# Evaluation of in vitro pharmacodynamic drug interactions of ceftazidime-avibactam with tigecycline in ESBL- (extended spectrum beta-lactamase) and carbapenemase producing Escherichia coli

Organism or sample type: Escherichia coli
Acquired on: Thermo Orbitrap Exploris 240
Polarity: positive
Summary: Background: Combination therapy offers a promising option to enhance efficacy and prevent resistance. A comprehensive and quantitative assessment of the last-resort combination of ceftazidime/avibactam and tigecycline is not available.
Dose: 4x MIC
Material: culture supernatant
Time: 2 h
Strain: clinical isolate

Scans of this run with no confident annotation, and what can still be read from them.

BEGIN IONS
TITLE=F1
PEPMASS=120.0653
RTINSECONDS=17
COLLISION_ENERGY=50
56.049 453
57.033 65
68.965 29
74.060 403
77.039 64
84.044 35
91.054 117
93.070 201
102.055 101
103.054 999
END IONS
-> Ion formula C4H10NO3+; adduct and structure open.

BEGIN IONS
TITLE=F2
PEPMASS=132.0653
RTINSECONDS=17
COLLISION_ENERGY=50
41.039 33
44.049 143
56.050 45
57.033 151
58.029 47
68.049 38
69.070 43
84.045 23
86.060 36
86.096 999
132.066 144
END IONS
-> Ion formula C5H10NO3+; adduct and structure open. Some main peaks are unassigned, so the spectrum may be mixed. The spectrum may be mixed.

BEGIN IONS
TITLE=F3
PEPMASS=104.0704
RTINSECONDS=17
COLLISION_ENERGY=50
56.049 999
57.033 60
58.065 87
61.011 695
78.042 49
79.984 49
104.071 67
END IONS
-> C4H10NO2+; most likely C4H9NO2 as [M+H]+. No structure assigned. Confidence 0.85.
Peak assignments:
  56.049 = C3H6N+ (loss of CH4O2)
  57.033 = C3H5O+ (loss of CH5NO)
  58.065 = C3H8N+ (loss of CH2O2)
  104.071 = precursor
Structure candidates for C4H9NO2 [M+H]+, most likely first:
  (3-aminooxetan-3-yl)methanol, NC1(CO)COC1 (0.11)
  something else (0.89)

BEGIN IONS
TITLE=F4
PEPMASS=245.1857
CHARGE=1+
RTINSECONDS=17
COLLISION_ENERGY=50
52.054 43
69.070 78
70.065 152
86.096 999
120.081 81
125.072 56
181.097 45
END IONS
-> Tentatively H-Leu-Ile-OH, CCC(C)C(NC(=O)C(N)CC(C)C)C(=O)O or a related isomer (C12H24N2O3, [M+H]+). Confidence 0.57.
Peak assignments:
  69.070 = C5H9+ (loss of C7H16N2O3)
  70.065 = C4H8N+ (loss of C8H17NO3)
  86.096 = C5H12N+ (loss of C7H13NO3)
  120.081 = C8H10N+ (loss of C4H15NO3)
  125.072 = C6H9N2O+ (loss of C6H16O2)

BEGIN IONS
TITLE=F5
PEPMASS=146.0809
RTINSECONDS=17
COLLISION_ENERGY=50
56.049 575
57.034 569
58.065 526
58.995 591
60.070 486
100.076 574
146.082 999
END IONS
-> C6H12NO3+; most likely C6H11NO3 as [M+H]+. No structure assigned. Confidence 0.72.
Peak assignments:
  56.049 = C3H6N+ (loss of C3H6O3)
  57.034 = C3H5O+ (loss of C3H7NO2)
  58.065 = C3H8N+ (loss of C3H4O3)
  100.076 = C5H10NO+ (loss of CH2O2)
  146.082 = precursor

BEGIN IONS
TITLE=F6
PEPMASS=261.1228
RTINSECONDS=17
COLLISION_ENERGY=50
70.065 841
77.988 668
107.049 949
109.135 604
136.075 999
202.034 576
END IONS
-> [M+H]+ of C14H16N2O3; probably cyclo(tyrosyl-prolyl), O=C1NC(Cc2ccc(O)cc2)C(=O)N2CCCC12 or a near isomer. Class: Carboxylic acids and derivatives. Confidence 0.90.
Peak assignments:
  70.065 = C4H8N+ (loss of C10H9NO3)
  107.049 = C7H7O+ (loss of C7H10N2O2)
  136.075 = C8H10NO+ (loss of C6H7NO2)
Structure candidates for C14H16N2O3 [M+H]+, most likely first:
  cyclo(tyrosyl-prolyl), O=C1NC(Cc2ccc(O)cc2)C(=O)N2CCCC12 (0.46)
  something else (0.54)

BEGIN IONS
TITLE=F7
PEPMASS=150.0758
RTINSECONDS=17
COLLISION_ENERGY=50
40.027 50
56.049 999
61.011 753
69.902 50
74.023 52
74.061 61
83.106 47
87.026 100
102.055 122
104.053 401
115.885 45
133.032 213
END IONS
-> C5H12NO4+; most likely C5H11NO4 as [M+H]+. No structure assigned. Some main peaks are unassigned, so the spectrum may be mixed. The spectrum may be mixed.

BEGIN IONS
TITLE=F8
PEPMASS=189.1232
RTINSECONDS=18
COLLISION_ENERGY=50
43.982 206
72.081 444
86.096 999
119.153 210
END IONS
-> C8H17N2O3+; most likely C8H16N2O3 as [M+H]+. No structure assigned. Class: Carboxylic acids and derivatives. Confidence 0.76.
Peak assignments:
  72.081 = C4H10N+ (loss of C4H7NO3)
  86.096 = C5H12N+ (loss of C3H5NO3)
Structure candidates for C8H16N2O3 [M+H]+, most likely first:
  Gly-Ile, CCC(C)C(NC(=O)CN)C(=O)O (0.24)
  something else (0.76)
